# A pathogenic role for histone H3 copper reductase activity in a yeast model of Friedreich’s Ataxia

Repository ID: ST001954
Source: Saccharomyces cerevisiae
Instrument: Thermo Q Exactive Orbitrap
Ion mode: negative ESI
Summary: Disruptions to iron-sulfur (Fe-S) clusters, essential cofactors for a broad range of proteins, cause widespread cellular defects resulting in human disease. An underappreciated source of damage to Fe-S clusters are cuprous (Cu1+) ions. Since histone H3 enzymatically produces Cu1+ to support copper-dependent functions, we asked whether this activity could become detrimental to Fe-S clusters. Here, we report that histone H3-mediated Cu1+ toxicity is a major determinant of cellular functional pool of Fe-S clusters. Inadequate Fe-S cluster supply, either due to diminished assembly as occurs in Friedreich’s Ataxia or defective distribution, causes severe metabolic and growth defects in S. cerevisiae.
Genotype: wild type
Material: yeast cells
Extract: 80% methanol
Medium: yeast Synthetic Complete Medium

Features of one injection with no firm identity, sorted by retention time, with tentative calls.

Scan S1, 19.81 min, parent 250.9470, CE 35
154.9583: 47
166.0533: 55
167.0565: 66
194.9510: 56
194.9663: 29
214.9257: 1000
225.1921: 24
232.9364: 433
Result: Likely inorganic or metal-containing ion. Confidence 0.80.

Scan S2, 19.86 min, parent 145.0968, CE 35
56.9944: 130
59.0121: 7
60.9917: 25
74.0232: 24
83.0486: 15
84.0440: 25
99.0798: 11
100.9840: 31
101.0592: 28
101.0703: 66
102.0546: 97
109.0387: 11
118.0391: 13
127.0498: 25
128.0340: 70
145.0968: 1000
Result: Ion formula probably C6H13N2O2-. This spectrum alone may not be enough to confirm it.

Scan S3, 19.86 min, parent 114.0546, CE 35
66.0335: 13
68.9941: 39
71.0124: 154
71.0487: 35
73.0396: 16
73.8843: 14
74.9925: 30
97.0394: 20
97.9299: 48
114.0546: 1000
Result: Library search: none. Formula: undetermined. Losses from the precursor: HNCO to 71.0487. By mass alone: 73.0396 C2H5N2O-.

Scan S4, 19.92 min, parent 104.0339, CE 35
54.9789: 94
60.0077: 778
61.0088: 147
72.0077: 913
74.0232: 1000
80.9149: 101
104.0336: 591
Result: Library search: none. Formula: undetermined. Losses from the precursor: CH2O to 74.0232, CH4O to 72.0077.

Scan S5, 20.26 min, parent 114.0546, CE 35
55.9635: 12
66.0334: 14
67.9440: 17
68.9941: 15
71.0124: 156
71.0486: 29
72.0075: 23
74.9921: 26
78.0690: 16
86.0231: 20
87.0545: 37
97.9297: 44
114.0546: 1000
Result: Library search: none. Formula: undetermined. Losses from the precursor: C2H4 to 86.0231, C3H6 to 72.0075, HNCO to 71.0486.

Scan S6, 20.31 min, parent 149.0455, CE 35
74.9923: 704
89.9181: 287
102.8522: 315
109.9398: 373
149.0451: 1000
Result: Ion formula probably C5H9O5-. The spectrum may be mixed.

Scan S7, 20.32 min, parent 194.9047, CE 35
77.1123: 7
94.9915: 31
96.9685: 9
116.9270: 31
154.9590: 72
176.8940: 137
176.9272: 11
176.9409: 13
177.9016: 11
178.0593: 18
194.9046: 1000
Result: Likely inorganic or metal-containing ion. Confidence 0.80.

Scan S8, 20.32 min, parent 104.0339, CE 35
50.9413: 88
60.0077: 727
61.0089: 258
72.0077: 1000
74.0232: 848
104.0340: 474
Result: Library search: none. Formula: undetermined. Losses from the precursor: CH2O to 74.0232, CH4O to 72.0077.

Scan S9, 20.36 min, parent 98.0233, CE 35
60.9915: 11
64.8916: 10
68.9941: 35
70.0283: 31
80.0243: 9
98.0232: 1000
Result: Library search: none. Formula: undetermined. Losses from the precursor: CO to 70.0283.

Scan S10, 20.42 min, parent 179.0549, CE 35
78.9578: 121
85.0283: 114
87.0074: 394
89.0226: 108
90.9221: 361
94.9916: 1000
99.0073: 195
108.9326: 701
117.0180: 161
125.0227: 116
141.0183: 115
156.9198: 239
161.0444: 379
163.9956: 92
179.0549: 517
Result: Ion formula probably C6H11O6-. A better scan would help confirm this. Much of the strong signal is not assigned to this ion. The spectrum may be mixed.

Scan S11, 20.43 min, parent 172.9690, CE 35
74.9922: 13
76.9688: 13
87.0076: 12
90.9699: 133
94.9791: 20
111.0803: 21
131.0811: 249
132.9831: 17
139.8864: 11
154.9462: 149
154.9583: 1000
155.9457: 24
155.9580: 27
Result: Likely inorganic or metal-containing ion. Confidence 0.80. The spectrum may be mixed.

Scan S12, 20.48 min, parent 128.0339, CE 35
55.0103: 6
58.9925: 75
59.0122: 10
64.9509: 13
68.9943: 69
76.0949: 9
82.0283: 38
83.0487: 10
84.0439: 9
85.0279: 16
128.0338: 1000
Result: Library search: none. Formula: undetermined. Losses from the precursor: HNCO to 85.0279, CO2 to 84.0439, CH2O2 to 82.0283.

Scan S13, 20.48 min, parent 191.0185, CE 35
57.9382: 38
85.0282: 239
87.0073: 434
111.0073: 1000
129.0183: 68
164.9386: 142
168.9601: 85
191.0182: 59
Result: Ion formula probably C6H7O7-. This spectrum alone may not be enough to confirm it.

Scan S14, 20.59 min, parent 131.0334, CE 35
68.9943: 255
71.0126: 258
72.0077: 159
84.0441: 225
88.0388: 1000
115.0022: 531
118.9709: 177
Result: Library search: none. Formula: undetermined. By mass alone: 71.0126 C3H3O2-. The spectrum may be mixed.

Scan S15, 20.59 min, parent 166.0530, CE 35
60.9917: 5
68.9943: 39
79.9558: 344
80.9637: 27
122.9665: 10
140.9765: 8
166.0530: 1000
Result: Likely inorganic or metal-containing ion. A better scan would help confirm this. Confidence 0.78.
